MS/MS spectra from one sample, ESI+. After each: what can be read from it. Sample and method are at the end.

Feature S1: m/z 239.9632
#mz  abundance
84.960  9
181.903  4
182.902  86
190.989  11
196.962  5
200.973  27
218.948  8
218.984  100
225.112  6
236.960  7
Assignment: Reads as inorganic or metal-containing ion. Eluted at 34 s.

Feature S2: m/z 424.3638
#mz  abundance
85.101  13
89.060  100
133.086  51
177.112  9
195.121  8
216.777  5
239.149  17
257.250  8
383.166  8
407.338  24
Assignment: Likely Laureth-5, CCCCCCCCCCCCOCCOCCOCCOCCOCCO or a close isomer (C22H46O6, [M+NH4]+). Eluted at 329 s.
Assigned peaks: m/z 407.338 C22H47O6+ (loss of NH3); m/z 239.149 C10H23O6+; m/z 85.101 C6H13+
Ranked candidates for C22H46O6 [M+NH4]+: Laureth-5, CCCCCCCCCCCCOCCOCCOCCOCCOCCO: 80%; other: 20%

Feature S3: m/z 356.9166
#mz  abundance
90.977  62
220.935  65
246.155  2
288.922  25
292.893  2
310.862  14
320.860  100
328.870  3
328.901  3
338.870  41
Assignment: Reads as inorganic or metal-containing ion. Eluted at 37 s.

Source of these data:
Mass spectrometer: Q Exactive
Study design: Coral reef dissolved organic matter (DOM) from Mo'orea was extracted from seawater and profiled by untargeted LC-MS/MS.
This injection: run type: blank; method: Q Exactive LC-MS/MS, PPL extract
Data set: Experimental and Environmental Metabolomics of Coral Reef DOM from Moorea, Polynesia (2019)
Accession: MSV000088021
